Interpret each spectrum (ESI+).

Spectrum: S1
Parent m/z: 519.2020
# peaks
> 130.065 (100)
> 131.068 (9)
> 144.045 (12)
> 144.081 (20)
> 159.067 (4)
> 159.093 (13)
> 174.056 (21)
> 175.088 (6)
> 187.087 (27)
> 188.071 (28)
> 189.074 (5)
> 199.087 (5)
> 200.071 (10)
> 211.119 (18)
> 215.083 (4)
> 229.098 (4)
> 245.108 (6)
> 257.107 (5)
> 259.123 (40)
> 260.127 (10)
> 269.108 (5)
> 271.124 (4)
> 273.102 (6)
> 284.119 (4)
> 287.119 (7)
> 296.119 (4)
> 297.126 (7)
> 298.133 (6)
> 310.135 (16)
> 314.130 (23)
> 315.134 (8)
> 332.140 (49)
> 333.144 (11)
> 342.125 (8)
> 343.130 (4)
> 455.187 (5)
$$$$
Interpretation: Fragments with one fitting formula: 144.081 C10H10N+, 130.065 C9H8N+. Often a marker: 130.065 (indole methylene); isomers are possible. RT = 15.3 min

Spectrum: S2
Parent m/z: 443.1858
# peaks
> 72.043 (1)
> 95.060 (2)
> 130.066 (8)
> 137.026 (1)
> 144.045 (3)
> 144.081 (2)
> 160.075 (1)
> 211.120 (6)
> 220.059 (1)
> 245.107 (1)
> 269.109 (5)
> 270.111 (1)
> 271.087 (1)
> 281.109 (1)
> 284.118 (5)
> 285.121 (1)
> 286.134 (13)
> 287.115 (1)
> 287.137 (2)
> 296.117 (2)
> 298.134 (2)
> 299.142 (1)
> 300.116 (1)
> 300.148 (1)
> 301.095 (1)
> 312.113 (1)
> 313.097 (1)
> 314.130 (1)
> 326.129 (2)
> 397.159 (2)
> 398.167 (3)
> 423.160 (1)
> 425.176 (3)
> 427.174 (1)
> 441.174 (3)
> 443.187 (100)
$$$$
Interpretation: Neutral losses: H2O to 425.176, CH3NO to 398.167. Fragments with one fitting formula: 144.081 C10H10N+, 130.066 C9H8N+, 95.060 C5H7N2+. Often a marker: 130.066 (indole methylene); isomers are possible. RT = 15.0 min

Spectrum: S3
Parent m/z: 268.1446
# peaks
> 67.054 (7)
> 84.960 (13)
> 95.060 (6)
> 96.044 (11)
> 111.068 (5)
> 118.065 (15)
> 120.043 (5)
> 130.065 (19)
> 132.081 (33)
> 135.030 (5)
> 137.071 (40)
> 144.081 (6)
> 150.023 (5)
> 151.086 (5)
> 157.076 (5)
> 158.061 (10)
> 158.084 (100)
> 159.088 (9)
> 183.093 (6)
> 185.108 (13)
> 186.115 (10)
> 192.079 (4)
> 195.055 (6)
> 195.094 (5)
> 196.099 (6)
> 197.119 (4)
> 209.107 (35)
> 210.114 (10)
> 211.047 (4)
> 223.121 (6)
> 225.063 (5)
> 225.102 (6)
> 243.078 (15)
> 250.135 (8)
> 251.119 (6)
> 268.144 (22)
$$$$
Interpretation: Fragments with one fitting formula: 144.081 C10H10N+, 137.071 C7H9N2O+, 132.081 C9H10N+, 118.065 C8H8N+, 95.060 C5H7N2+, 67.054 C5H7+. RT = 14.9 min

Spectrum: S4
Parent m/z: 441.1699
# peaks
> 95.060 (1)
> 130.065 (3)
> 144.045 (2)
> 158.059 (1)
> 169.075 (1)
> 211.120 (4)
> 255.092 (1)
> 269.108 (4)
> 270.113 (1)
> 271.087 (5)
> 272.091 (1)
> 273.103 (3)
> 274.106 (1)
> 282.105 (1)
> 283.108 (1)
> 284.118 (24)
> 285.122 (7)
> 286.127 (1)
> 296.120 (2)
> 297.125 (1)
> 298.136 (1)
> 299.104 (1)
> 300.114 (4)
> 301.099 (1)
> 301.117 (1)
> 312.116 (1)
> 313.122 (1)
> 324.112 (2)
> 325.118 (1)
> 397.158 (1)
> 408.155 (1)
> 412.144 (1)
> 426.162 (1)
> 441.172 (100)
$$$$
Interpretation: Fragments with one fitting formula: 130.065 C9H8N+. RT = 15.5 min

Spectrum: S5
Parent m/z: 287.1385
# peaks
> 69.070 (1)
> 71.085 (5) (C5H11+)
> 84.959 (2)
> 117.058 (1)
> 118.065 (1)
> 120.045 (3)
> 130.065 (11) (C9H8N+)
> 131.001 (4)
> 140.107 (2)
> 144.045 (8) (C9H6NO+)
> 145.076 (9) (C9H9N2+)
> 146.062 (1)
> 146.081 (1)
> 151.007 (3)
> 158.061 (5) (C10H8NO+)
> 169.020 (1)
> 171.055 (5) (C10H7N2O+)
> 173.072 (2)
> 179.016 (2)
> 189.067 (100) (C10H9N2O2+ loss of C6H10O)
> 190.070 (11)
> 213.066 (2)
> 232.030 (1)
> 245.107 (4)
> 255.093 (1)
> 257.109 (2)
> 259.124 (2)
> 259.144 (2)
> 261.102 (2)
> 263.907 (2)
> 269.108 (2)
> 270.135 (2)
> 271.088 (1)
> 273.102 (4)
> 285.103 (6)
> 287.140 (64) (C16H19N2O3+ precursor)
$$$$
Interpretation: C16H19N2O3+; most likely C16H18N2O3 as [M+H]+. No structure assigned. Estimated probability 0.84. RT = 15.3 min

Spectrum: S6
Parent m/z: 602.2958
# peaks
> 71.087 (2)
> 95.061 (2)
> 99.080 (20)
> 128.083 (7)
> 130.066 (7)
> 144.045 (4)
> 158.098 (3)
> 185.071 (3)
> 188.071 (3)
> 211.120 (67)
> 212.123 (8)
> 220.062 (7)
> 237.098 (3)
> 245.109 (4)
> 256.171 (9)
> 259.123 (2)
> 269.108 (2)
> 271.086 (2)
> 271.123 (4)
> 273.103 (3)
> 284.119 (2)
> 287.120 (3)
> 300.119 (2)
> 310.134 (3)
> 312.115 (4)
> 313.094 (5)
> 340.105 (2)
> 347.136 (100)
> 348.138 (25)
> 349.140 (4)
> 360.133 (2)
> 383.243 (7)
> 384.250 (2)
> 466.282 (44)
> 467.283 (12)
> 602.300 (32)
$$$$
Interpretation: Fragments with one fitting formula: 130.066 C9H8N+, 99.080 C6H11O+. RT = 15.4 min

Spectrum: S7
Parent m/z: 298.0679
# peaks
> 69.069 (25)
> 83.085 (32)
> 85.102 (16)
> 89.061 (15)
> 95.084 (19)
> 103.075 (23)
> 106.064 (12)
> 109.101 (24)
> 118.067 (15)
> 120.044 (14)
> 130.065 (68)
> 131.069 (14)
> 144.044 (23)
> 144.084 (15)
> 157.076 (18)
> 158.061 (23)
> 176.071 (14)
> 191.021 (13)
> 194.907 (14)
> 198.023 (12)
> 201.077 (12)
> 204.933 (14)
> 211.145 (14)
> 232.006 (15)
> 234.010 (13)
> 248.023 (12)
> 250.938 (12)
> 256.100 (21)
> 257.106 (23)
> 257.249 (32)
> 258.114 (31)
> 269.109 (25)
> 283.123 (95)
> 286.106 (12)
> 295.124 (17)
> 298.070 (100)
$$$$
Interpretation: Fragments with one fitting formula: 85.102 C6H13+, 83.085 C6H11+. RT = 15.7 min

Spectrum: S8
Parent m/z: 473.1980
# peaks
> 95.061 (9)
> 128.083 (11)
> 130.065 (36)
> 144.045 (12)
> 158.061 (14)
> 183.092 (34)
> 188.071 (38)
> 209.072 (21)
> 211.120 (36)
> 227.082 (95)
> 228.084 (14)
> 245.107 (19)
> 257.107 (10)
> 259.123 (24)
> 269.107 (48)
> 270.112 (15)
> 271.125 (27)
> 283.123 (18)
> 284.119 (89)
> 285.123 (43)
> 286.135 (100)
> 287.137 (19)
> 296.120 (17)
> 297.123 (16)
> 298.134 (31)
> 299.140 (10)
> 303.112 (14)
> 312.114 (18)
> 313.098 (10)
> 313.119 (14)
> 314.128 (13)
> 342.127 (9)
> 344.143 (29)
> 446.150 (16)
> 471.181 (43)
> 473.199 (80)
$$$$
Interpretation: Fragments with one fitting formula: 130.065 C9H8N+, 95.061 C5H7N2+. Often a marker: 130.065 (indole methylene); isomers are possible. RT = 14.9 min

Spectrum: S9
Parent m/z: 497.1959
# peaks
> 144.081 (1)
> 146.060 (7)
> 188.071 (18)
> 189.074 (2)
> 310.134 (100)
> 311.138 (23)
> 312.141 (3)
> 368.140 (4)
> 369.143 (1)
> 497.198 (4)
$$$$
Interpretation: No annotation. RT = 15.6 min

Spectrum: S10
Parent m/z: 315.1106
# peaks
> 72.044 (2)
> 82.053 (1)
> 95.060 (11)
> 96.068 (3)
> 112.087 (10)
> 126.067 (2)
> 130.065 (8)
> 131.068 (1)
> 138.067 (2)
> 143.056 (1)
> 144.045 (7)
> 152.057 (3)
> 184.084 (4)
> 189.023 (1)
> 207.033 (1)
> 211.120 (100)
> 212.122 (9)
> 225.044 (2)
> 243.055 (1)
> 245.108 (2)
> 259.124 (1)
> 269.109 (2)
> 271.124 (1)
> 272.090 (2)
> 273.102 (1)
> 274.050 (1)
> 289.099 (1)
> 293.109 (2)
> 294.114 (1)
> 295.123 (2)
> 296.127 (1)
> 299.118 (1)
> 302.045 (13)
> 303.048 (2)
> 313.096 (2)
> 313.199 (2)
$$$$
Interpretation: Fragments with one fitting formula: 130.065 C9H8N+, 112.087 C5H10N3+, 95.060 C5H7N2+. Candidate ion formulas, none certain: C12H19N4O4S+ (score 0.16, explains 73%). RT = 15.3 min

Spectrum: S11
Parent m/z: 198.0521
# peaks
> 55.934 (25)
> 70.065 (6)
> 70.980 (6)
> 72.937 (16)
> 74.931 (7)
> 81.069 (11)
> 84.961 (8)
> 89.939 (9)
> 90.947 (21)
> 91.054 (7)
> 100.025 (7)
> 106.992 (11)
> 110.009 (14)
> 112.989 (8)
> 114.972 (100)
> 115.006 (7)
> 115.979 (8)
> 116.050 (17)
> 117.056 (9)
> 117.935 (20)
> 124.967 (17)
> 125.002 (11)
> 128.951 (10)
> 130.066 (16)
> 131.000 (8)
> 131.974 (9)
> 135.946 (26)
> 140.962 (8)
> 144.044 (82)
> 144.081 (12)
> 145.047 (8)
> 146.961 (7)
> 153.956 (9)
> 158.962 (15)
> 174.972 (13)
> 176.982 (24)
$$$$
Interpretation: Composition C10H9NNaO2+; not identified further. This ion alone may not settle the call. Much of the strong signal is not assigned to this ion. RT = 15.2 min

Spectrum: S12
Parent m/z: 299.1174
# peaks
> 71.085 (3)
> 87.044 (5)
> 89.060 (3)
> 109.101 (3)
> 127.113 (4)
> 130.065 (50) (C9H8N+)
> 131.069 (8)
> 132.081 (3)
> 143.073 (11) (C10H9N+•)
> 154.066 (14) (C11H8N+)
> 155.070 (3)
> 158.060 (3) (C10H8NO+)
> 159.092 (15)
> 182.060 (18) (C12H8NO+)
> 183.054 (2)
> 188.070 (4)
> 212.033 (6)
> 216.036 (2)
> 240.103 (3)
> 240.125 (5)
> 254.097 (7) (C19H12N+ loss of CH3NO)
> 255.102 (5)
> 256.101 (12) (C18H12N2+•)
> 257.108 (9) (C18H13N2+ loss of C2H2O)
> 265.120 (5)
> 269.107 (9) (C19H13N2+ loss of CH2O)
> 270.115 (10) (C19H14N2+•)
> 271.124 (53) (C19H15N2+ loss of CO)
> 272.095 (4)
> 272.126 (13)
> 273.098 (3)
> 281.112 (3)
> 282.111 (3)
> 283.123 (5)
> 297.105 (2)
> 299.119 (100) (C20H15N2O+ precursor)
$$$$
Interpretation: C20H15N2O+; most likely C20H14N2O as [M+H]+. No structure assigned. Estimated probability 0.83. RT = 15.4 min.
Ranked candidates for C20H14N2O [M+H]+: O=C1Cc2c([nH]c3ccccc23)C=Cc2c1[nH]c1ccccc21 (in silico), p=0.09; O=C1C(=Cc2c[nH]c3ccccc23)Cc2c1[nH]c1ccccc21 (in silico), p=0.03; not listed, p=0.88

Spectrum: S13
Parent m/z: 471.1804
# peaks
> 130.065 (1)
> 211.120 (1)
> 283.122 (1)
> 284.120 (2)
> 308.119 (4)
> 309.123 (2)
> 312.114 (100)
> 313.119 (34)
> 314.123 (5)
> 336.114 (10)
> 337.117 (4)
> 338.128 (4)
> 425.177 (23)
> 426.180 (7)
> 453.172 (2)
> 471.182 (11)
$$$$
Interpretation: Neutral losses: CH2O2 to 425.177. RT = 15.1 min

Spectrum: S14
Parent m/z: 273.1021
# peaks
> 58.961 (7)
> 84.960 (9)
> 85.100 (3)
> 99.987 (19)
> 108.045 (2)
> 112.993 (3)
> 116.048 (3)
> 117.057 (3)
> 117.998 (5)
> 130.066 (21) (C9H8N+)
> 144.044 (72) (C9H6NO+)
> 145.048 (4)
> 145.076 (5)
> 152.951 (4)
> 158.060 (6) (C10H8NO+)
> 193.975 (3)
> 206.978 (3)
> 211.116 (2)
> 211.985 (5)
> 217.090 (8)
> 218.096 (11) (C16H12N+ loss of C2HNO)
> 219.101 (5)
> 229.996 (2)
> 234.951 (5)
> 243.092 (4) (C17H11N2+ loss of CH2O)
> 244.100 (3)
> 245.108 (65) (C17H13N2+ loss of CO)
> 246.110 (13)
> 249.104 (5)
> 255.092 (100) (C18H11N2+ loss of H2O)
> 256.099 (59)
> 257.103 (14)
> 269.108 (2)
> 271.088 (6)
> 271.124 (2)
> 273.102 (83) (C18H13N2O+ precursor)
$$$$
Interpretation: C18H13N2O+; most likely C18H12N2O as [M+H]+. No structure assigned. Estimated probability 0.77. RT = 15.6 min

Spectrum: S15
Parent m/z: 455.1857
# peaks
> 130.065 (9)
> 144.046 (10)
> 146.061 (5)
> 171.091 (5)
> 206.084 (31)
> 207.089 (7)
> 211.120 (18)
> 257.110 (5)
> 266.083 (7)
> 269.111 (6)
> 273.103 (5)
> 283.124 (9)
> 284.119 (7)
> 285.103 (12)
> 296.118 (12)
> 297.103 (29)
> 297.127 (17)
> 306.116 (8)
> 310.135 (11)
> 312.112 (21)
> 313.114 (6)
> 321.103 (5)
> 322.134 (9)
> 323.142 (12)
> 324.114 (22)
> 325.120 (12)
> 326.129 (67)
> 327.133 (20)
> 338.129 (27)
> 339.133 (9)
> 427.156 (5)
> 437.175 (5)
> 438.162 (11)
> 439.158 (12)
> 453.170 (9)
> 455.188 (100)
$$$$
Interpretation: Neutral losses: NH3 to 438.162. Fragments with one fitting formula: 130.065 C9H8N+. RT = 15.1 min

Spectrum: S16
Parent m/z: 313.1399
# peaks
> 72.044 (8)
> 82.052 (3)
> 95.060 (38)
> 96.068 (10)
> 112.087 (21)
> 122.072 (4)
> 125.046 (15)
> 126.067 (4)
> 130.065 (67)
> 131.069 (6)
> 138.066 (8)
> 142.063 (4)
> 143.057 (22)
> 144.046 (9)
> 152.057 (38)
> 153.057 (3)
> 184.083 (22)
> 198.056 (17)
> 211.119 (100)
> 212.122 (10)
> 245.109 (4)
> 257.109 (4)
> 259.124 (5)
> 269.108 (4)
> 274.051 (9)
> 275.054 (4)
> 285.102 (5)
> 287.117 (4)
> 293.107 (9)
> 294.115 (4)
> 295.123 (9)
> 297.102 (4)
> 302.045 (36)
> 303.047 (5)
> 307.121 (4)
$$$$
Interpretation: Fragments with one fitting formula: 138.066 C6H8N3O+, 130.065 C9H8N+, 112.087 C5H10N3+, 95.060 C5H7N2+, 72.044 C3H6NO+. Often a marker: 130.065 (indole methylene); isomers are possible. Candidate ion formulas, none certain: C15H17N6O2+ (score 0.23, explains 69%). RT = 15.4 min

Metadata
Organism: Pseudomonas putida
Instrument: maXis
Preparation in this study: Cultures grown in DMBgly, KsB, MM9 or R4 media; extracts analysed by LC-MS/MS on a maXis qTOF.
Study design: Paired omics dataset of Pseudomonas, Streptomyces and Nocardia strains grown in different media, with medium controls and blanks. Metabolites were profiled by LC-MS for molecular networking.
Strain: BW11M1
Medium: DMBgly
Data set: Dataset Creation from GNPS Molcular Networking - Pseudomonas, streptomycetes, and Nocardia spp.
